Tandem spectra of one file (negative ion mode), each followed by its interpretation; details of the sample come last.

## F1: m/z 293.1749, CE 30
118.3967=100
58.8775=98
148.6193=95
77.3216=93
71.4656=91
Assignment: Composition C17H25O4-; not identified further. A better scan would help confirm this. The spectrum may be mixed. RT = 0.7 min

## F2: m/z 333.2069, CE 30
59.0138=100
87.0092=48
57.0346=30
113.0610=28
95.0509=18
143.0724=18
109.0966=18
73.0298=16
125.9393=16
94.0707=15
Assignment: Candidate ion formulas, none certain: C20H29O4- 0.80. If right, neutral C20H30O4, [M-H]-. Under C20H29O4-: assigned ions: 113.0610 C6H9O2-, 95.0509 C6H7O-, 87.0092 C3H3O3-, 73.0298 C3H5O2-, 59.0138 C2H3O2-, 57.0346 C3H5O-. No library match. The spectrum may be mixed. RT = 1.1 min

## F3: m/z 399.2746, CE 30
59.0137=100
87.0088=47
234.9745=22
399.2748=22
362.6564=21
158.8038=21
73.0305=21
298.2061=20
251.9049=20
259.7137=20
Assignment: Composition C22H39O6-; not identified further. A better scan would help confirm this. The spectrum may be mixed. RT = 1.0 min.
Assigned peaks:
59.0137 = C2H3O2-
73.0305 = C3H5O2-
87.0088 = C3H3O3-
399.2748 = C22H39O6- precursor

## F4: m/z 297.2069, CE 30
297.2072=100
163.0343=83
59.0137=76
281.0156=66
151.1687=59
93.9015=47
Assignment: Best ion formula, uncertain: C17H29O4-. The spectrum may be mixed. RT = 1.0 min

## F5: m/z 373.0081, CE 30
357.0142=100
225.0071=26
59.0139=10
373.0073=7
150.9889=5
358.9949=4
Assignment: Candidate ion formulas, none certain: C10H13O13S- 0.13. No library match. The spectrum may be mixed. RT = 1.1 min

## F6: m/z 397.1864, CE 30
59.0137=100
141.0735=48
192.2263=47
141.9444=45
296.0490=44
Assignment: Best ion formula, uncertain: C20H29O8-. This ion alone may not settle the call. Some main peaks are unassigned, so the spectrum may be mixed. The spectrum may be mixed. RT = 1.1 min

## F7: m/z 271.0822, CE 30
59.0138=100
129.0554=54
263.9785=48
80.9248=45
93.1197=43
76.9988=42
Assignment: Composition C12H15O7-; not identified further. A better scan would help confirm this. The spectrum may be mixed. RT = 0.7 min

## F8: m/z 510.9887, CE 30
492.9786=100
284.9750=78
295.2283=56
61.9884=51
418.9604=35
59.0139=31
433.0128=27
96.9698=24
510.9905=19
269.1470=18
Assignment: Likely inorganic or metal-containing ion. A better scan would help confirm this. The spectrum may be mixed. RT = 1.2 min

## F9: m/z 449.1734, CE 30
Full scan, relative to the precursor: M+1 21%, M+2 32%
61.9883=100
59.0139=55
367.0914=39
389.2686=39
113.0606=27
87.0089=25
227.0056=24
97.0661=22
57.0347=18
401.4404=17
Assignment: Best ion formula, uncertain: C24H30ClO6-. This ion alone may not settle the call. Some main peaks are unassigned, so the spectrum may be mixed. RT = 1.2 min

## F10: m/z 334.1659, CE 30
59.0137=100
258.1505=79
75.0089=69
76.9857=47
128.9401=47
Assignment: Best ion formula, uncertain: C18H24NO5-. The spectrum may be mixed. RT = 0.8 min.
Assigned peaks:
59.0137 = C2H3O2-
75.0089 = C2H3O3-
258.1505 = C16H20NO2- loss of C2H4O3

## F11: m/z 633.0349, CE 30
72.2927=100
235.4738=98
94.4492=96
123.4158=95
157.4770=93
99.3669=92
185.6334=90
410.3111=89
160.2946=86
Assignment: Probably not a sample metabolite as such: salt cluster ion, C16H24O16Na7-. A better scan would help confirm this. RT = 0.8 min

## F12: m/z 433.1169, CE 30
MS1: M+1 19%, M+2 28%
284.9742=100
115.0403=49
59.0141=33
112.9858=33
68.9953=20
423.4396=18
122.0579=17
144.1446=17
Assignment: No confident formula. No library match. RT = 0.7 min

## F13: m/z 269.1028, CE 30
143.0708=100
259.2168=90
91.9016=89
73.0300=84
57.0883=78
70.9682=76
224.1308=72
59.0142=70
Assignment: Best ion formula, uncertain: C13H17O6-. The spectrum may be mixed. RT = 1.2 min

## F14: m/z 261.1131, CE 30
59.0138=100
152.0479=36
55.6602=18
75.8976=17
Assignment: C15H17O4-; most likely C15H18O4 as [M-H]-. No structure assigned. The spectrum may be mixed. RT = 0.7 min.
Assigned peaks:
59.0138 = C2H3O2-
152.0479 = C8H8O3-•

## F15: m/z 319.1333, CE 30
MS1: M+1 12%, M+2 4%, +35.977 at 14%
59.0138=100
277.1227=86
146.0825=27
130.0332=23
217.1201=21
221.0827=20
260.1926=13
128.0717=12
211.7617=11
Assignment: C13H23N2O5S-; most likely C13H24N2O5S as [M-H]-. No structure assigned. Class: Carboxylic acids and derivatives. A better scan would help confirm this. RT = 0.8 min.
Possible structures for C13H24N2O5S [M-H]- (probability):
CC(=O)OC(C(=O)NCCC(=O)NCCS)C(C)(C)CO (in silico) 0.08
CC(=O)OCC(C)(C)C(O)C(=O)NCCC(=O)NCCS 0.04
not listed 0.88
Assigned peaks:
59.0138 = C2H3O2-
128.0717 = C6H10NO2-
130.0332 = C5H8NOS-
146.0825 = C6H12NO3-
217.1201 = C9H17N2O4-
221.0827 = C12H13O4- loss of CH10N2OS
277.1227 = C11H21N2O4S- loss of C2H2O

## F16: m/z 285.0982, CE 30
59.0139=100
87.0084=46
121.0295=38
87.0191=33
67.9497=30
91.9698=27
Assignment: Composition C13H17O7-; not identified further. A better scan would help confirm this. The spectrum may be mixed. RT = 1.1 min.
Assigned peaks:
59.0139 = C2H3O2-
87.0084 = C3H3O3-
121.0295 = C7H5O2-

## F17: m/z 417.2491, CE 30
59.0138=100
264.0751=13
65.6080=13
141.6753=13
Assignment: Composition C21H37O8-; not identified further. A better scan would help confirm this. The spectrum may be mixed. RT = 1.1 min.
Assigned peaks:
59.0138 = C2H3O2-

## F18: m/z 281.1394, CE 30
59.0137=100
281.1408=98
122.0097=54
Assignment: Best ion formula, uncertain: C15H21O5-. This ion alone may not settle the call. The spectrum may be mixed. RT = 0.9 min.
Assigned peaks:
59.0137 = C2H3O2-
281.1408 = C15H21O5- precursor

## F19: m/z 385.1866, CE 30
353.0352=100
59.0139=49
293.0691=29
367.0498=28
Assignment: Best ion formula, uncertain: C19H29O8-. This ion alone may not settle the call. Some main peaks are unassigned, so the spectrum may be mixed. The spectrum may be mixed. RT = 1.0 min

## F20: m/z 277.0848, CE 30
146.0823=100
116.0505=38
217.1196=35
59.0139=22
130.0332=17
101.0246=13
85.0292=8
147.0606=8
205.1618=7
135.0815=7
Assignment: No confident formula. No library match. The spectrum may be mixed. RT = 0.7 min

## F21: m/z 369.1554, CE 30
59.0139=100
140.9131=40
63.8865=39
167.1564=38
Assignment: Best ion formula, uncertain: C18H25O8-. This ion alone may not settle the call. Some main peaks are unassigned, so the spectrum may be mixed. The spectrum may be mixed. RT = 0.7 min

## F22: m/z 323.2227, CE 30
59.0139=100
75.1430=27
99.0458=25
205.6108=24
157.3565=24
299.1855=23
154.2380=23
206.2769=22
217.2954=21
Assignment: Best ion formula, uncertain: C19H31O4-. Some main peaks are unassigned, so the spectrum may be mixed. The spectrum may be mixed. RT = 1.0 min

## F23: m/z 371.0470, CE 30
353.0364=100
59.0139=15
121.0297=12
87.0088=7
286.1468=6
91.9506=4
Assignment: Precursor loses H2O to 353.0364. Candidate ion formulas, none certain: C11H15O14- 0.80; C15H16ClN2O5S- 0.10. If right, neutral C11H16O14, [M-H]-. Under C11H15O14-: peaks explained: 353.0364 C11H13O13-, 121.0297 C7H5O2-, 87.0088 C3H3O3-, 59.0139 C2H3O2-. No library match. The spectrum may be mixed. RT = 1.2 min

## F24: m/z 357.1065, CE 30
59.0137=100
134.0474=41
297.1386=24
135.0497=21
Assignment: [M+CH3COO]- of C11H15N5O3S, probably 5'-methylthioadenosine, CSCC1OC(n2cnc3c(N)ncnc32)C(O)C1O. The selected precursor is its M+1 isotope peak. The spectrum may be mixed. RT = 0.7 min

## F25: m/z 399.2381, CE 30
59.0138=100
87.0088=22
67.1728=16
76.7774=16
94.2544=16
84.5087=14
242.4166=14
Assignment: Composition C21H35O7-; not identified further. The spectrum may be mixed. RT = 0.9 min.
Assigned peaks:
59.0138 = C2H3O2-
87.0088 = C3H3O3-

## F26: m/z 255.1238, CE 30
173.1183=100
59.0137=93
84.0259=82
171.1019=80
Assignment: Best ion formula, uncertain: C13H19O5-. A better scan would help confirm this. The spectrum may be mixed. RT = 0.8 min.
Assigned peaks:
59.0137 = C2H3O2-
171.1019 = C9H15O3- loss of C4H4O2
173.1183 = C9H17O3- loss of C4H2O2

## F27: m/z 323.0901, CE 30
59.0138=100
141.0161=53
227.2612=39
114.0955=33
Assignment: Best ion formula, uncertain: C13H20ClO7-. This ion alone may not settle the call. Some main peaks are unassigned, so the spectrum may be mixed. The spectrum may be mixed. RT = 0.7 min

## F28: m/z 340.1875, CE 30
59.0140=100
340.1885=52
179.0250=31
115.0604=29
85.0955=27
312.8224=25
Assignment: Candidate ion formulas, none certain: C16H26N3O5- 0.09. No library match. The spectrum may be mixed. RT = 0.9 min

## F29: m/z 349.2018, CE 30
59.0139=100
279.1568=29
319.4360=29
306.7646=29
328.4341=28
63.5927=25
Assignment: Composition C20H29O5-; not identified further. Some main peaks are unassigned, so the spectrum may be mixed. The spectrum may be mixed. RT = 1.0 min

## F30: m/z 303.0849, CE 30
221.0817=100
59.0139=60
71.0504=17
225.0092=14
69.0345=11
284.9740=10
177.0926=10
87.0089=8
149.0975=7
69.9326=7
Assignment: No confident formula. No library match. The spectrum may be mixed. RT = 0.7 min

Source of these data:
Species: Caenorhabditis elegans
MS platform: Thermo Orbitrap ID-X Tribrid
Study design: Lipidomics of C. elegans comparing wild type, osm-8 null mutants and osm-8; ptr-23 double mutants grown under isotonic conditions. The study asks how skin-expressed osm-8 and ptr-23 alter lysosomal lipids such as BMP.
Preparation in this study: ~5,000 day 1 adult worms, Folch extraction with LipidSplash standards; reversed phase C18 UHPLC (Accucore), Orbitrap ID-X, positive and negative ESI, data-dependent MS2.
Method: negative mode lipidomics, C18
Medium: NGM plates with OP50, 51 mM NaCl
Genotype: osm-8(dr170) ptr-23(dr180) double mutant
Time: day 1 adult
Material: whole worms (day 1 adults)
Title: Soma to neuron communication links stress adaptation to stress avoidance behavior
